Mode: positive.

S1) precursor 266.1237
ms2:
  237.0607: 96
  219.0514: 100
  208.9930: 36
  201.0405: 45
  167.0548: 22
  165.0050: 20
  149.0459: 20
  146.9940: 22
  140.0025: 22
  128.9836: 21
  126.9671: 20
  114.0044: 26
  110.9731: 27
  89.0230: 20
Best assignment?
Fragments with one fitting formula: 89.0230 C3H5O3+. RT = 326 s

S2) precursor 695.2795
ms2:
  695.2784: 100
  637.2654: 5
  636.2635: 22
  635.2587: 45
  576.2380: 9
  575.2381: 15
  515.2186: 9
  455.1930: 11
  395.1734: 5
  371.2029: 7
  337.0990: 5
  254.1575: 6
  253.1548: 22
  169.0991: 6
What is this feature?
Neutral losses: C2H4O2 to 635.2587, C6H12O6 to 515.2186. RT = 331 s

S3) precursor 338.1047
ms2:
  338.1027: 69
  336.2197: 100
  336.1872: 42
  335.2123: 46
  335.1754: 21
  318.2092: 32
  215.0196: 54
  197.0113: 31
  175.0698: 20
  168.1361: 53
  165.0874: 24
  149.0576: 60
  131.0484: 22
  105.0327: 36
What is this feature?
Tentative composition C18H18NaO5+. What was isolated is the M+1 isotope of that ion. RT = 314 s

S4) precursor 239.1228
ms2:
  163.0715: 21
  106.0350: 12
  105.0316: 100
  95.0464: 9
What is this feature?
Candidate ion formulas, none certain: C8H19N2O6+, score 0.14. RT = 337 s

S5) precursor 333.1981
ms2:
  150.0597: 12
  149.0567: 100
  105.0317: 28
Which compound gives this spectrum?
Tentative composition C18H28NaO4+. What was isolated is the M+2 isotope of that ion. Confidence 0.51. RT = 339 s

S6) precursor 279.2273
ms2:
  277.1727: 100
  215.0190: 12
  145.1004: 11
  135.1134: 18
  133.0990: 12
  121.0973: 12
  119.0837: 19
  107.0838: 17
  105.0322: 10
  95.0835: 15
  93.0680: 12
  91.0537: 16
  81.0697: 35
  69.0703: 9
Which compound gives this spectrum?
Fragments with one fitting formula: 69.0703 C5H9+. RT = 327 s

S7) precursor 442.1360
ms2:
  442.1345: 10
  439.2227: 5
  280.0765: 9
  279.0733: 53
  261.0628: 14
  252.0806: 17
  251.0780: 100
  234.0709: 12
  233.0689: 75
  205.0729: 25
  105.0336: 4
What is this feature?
Candidate ion formulas, none certain: C19H24NO11+, score 0.57. RT = 312 s

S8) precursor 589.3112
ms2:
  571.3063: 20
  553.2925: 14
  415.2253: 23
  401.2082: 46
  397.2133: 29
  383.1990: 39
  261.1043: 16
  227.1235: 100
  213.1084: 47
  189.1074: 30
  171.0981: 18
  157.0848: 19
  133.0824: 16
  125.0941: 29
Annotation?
Neutral losses: 2 H2O to 553.2925. RT = 338 s

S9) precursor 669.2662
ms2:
  669.2664: 100  # precursor
  611.2520: 5
  610.2501: 18
  609.2457: 53  # C28H42NaO13+ loss of C2H4O2
  550.2307: 8
  549.2261: 26
  489.2052: 13  # C24H34NaO9+
  429.1848: 9  # C22H30NaO7+
  369.1626: 6  # C20H26NaO5+
  353.0939: 9
  337.1009: 13
  287.1617: 5
  227.1406: 18
  169.0992: 9
Best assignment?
Tentative composition C30H46NaO15+. This scan alone may not settle the call. Confidence 0.62. RT = 317 s

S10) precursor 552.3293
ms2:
  552.3276: 17
  549.3701: 23
  535.3254: 17
  534.3193: 60  # C30H48NO5S+ loss of H2O
  517.3142: 35
  516.3096: 100  # C30H46NO4S+ loss of 2 H2O
  499.2923: 17  # C30H43O4S+ loss of 2 H2O + NH3
  498.2996: 29  # C30H44NO3S+ loss of 3 H2O
  427.2582: 12
  396.2933: 21
  395.2906: 74  # C27H39O2+
  255.2075: 18  # C19H27+
  215.1764: 15
  201.1607: 23
What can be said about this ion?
Tentative composition C30H50NO6S+. This scan alone may not settle the call. Confidence 0.75. RT = 312 s

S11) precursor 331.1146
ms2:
  166.0565: 7
  165.0529: 81  # C9H9O3+
  150.0608: 9
  149.0582: 100  # C9H9O2+
  122.0300: 5
  121.0272: 76  # C7H5O2+
  105.0326: 26  # C7H5O+
Annotation?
C18H19O6+; most likely C18H18O6 as [M+H]+. No structure assigned. Class: Benzene and substituted derivatives. Confidence 0.77. RT = 309 s.
Chance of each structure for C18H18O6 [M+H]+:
  O=C(OCCOCCOC(=O)c1ccc(O)cc1)c1ccccc1 (in silico), p=16%
  O=C(OCCOCCOC(=O)c1ccccc1O)c1ccccc1 (in silico), p=3%
  other, p=81%

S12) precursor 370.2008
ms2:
  355.2609: 100
  254.1977: 19
  245.1486: 16
  239.1760: 17
  227.1774: 16  # C17H23+
  213.1616: 15  # C16H21+
  189.1614: 29  # C14H21+
  159.1154: 15  # C12H15+
  147.1149: 21  # C11H15+
  145.0982: 22
  133.0988: 26
  119.0836: 34  # C9H11+
  105.0688: 28  # C8H9+
  91.0540: 20  # C7H7+
Best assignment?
C19H32NO4S+; most likely C19H31NO4S as [M+H]+. No structure assigned. This scan alone may not settle the call. Confidence 0.86. RT = 312 s

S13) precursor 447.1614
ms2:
  193.0844: 4  # C11H13O3+
  150.0612: 10
  149.0580: 100  # C9H9O2+
  149.0219: 30  # C8H5O3+
  105.0325: 15  # C7H5O+
Which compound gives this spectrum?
C23H27O9+; most likely C23H26O9 as [M+H]+. No structure assigned. Class: Benzene and substituted derivatives. Confidence 0.70. RT = 308 s.
Chance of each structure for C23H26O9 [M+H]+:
  O=C(OCCOCCOCCOCCOC(=O)c1ccccc1C(=O)O)c1ccccc1 (in silico), p=13%
  O=C(OCCOCCOC(=O)c1ccccc1C(=O)OCCOCCO)c1ccccc1 (in silico), p=6%
  other, p=81%

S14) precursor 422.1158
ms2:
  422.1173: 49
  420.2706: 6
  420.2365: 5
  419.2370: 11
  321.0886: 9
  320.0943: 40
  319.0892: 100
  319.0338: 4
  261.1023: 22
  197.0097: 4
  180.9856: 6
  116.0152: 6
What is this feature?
Candidate ion formulas, none certain: C22H20N3O4S+, score 0.18; C20H19F3N3O2S+, score 0.10. RT = 321 s

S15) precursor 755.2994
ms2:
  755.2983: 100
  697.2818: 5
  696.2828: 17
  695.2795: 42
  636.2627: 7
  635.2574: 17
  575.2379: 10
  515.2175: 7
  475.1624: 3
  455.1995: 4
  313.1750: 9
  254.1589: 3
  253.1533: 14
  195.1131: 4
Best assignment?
Neutral losses: C2H4O2 to 695.2795, C6H12O6 to 575.2379. RT = 332 s

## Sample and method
Sample origin: Homo sapiens
Acquired on: maXis
Preparation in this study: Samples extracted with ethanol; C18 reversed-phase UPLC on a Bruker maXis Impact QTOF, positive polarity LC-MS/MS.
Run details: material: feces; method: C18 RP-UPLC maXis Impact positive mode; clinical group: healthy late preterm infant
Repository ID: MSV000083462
